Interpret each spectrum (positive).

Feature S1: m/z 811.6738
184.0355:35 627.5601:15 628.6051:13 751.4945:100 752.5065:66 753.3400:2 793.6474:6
Best ion formula, uncertain: C47H92N2O6P+. A better scan would help confirm this. Much of the strong signal is not assigned to this ion. RT = 1347 s

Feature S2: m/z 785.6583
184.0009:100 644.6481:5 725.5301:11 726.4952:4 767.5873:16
Probably SM 40:2;O2, C45H89N2O6P, as [M+H]+. Estimated probability 0.81. RT = 1348 s

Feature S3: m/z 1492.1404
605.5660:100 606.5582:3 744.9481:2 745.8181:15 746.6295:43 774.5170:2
Best ion formula, uncertain: C82H161N2O16P2+. This ion alone may not settle the call. Much of the strong signal is not assigned to this ion. RT = 1351 s

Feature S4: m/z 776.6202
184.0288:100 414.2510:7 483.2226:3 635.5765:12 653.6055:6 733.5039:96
Best ion formula, uncertain: C43H87NO8P+. A better scan would help confirm this. Estimated probability 0.84. RT = 1356 s

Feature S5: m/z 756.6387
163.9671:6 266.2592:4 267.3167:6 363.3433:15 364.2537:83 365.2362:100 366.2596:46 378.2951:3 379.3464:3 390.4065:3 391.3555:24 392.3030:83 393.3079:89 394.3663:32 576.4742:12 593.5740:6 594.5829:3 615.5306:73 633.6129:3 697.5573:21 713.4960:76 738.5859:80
Best ion formula, uncertain: C44H86NO8+. This ion alone may not settle the call. RT = 1362 s

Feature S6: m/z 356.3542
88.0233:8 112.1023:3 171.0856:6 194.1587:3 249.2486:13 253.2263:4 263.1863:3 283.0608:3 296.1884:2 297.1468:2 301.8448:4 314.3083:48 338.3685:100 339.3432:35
Losses from the precursor: C3H6 to 314.3083. Ion formula C22H46NO2+; adduct and structure open. Much of the strong signal is not assigned to this ion. RT = 1367 s

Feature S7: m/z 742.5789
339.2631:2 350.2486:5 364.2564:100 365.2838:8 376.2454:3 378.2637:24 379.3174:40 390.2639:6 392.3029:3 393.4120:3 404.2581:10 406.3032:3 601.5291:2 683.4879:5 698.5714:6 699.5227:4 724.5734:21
Fragments: 404.2581 C20H39NO5P+, 365.2838 C19H42O4P+, 350.2486 C17H37NO4P+. Best ion formula, uncertain: C42H81NO7P+. Much of the strong signal is not assigned to this ion. RT = 1369 s

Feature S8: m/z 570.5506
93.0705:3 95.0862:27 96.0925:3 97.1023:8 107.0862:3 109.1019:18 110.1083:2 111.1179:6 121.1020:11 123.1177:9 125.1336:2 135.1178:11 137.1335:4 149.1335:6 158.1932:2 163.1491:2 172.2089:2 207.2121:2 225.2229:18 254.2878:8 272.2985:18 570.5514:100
Best ion formula, uncertain: C35H72NO4+. A better scan would help confirm this. Estimated probability 0.53. RT = 1370 s

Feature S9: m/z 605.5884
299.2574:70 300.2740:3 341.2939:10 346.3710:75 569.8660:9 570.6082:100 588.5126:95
Reads as inorganic or metal-containing ion. A better scan would help confirm this. Estimated probability 0.78. RT = 1371 s

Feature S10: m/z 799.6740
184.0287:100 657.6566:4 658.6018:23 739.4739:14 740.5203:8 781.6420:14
Ion C46H92N2O6P+, likely [M+H]+ of C46H91N2O6P; structure open. A better scan would help confirm this. Estimated probability 0.76. RT = 1372 s

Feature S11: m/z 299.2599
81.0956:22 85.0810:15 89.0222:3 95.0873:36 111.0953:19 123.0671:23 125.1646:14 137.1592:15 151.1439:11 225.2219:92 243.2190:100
Best ion formula, uncertain: C18H35O3+. Much of the strong signal is not assigned to this ion. RT = 1373 s

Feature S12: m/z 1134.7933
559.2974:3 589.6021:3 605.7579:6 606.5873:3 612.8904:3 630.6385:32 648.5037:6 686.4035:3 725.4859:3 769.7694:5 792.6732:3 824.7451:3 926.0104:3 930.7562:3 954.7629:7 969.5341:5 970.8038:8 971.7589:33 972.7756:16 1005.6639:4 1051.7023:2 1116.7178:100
Best ion formula, uncertain: C60H112NO18+. A better scan would help confirm this. RT = 1376 s

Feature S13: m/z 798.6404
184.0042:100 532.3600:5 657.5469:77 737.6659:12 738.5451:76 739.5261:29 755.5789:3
Best ion formula, uncertain: C46H89NO7P+. A better scan would help confirm this. RT = 1376 s

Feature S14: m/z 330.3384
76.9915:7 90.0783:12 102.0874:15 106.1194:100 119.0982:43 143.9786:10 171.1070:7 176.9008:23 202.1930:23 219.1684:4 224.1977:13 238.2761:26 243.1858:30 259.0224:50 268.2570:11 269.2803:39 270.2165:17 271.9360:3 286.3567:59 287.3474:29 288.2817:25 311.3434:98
Best ion formula, uncertain: C20H44NO2+. Much of the strong signal is not assigned to this ion. RT = 1378 s

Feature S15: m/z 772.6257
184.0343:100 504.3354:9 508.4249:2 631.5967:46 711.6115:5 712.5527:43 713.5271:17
Best ion formula, uncertain: C44H87NO7P+. Much of the strong signal is not assigned to this ion. RT = 1379 s

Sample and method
Organism: Homo sapiens
Instrument: LTQ Orbitrap Velos
This injection: material: cells; time: 48 h; strain: HEK293T; treatment: viral protein orf7b plasmid
Dataset: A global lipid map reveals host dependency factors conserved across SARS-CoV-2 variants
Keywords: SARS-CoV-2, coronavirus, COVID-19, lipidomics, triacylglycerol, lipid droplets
